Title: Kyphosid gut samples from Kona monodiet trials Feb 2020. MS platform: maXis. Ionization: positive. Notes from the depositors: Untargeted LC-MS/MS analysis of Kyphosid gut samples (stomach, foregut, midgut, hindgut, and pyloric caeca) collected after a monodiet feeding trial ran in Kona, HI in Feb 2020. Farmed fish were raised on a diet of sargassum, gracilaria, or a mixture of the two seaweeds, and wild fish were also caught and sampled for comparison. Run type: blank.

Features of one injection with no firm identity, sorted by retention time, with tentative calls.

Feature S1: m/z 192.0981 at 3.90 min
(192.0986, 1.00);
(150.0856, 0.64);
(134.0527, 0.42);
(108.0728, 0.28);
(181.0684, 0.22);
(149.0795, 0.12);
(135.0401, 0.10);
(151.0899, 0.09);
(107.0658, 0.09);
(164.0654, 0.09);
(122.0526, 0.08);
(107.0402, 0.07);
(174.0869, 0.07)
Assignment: Mass differences fit H2O to 174.0869.

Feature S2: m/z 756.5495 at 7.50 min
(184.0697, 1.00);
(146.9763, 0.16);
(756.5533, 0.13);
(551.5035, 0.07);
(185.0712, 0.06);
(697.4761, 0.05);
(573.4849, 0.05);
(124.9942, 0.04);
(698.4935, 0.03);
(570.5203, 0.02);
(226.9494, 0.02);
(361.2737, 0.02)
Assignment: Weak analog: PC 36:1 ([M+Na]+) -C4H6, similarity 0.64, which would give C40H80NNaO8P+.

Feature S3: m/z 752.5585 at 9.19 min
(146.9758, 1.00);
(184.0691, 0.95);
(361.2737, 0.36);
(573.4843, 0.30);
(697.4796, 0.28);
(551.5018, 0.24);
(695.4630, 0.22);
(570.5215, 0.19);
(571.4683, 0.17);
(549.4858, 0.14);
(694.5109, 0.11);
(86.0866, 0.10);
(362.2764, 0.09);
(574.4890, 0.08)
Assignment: Composition C43H79NO7P+; not identified further. This scan alone may not settle the call.

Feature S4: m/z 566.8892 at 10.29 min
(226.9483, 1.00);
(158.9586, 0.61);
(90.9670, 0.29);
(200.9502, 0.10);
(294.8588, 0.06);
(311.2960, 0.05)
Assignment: Likely salt cluster ion: C8O8F12Na5+.

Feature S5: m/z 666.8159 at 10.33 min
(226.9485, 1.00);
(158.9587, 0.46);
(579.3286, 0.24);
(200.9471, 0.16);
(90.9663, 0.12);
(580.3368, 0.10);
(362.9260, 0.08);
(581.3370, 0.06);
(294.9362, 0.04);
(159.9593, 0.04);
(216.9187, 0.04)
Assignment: Likely inorganic or metal-containing ion.

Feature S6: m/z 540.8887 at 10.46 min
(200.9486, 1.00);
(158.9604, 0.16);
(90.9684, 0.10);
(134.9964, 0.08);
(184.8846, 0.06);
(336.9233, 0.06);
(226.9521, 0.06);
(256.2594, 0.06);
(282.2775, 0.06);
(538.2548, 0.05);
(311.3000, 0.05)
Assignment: Likely inorganic or metal-containing ion.

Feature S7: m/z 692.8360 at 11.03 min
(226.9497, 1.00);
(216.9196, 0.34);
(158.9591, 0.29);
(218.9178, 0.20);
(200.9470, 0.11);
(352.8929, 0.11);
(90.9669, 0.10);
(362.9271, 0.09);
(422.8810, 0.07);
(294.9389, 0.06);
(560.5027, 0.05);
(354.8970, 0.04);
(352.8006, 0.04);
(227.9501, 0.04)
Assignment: Likely inorganic or metal-containing ion.

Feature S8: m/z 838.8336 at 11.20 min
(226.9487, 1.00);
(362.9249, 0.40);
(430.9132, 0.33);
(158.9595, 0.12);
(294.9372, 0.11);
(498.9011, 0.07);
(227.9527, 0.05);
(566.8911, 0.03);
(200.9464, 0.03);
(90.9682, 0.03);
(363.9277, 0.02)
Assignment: Likely salt cluster ion: C12H8O20F6Na11+.
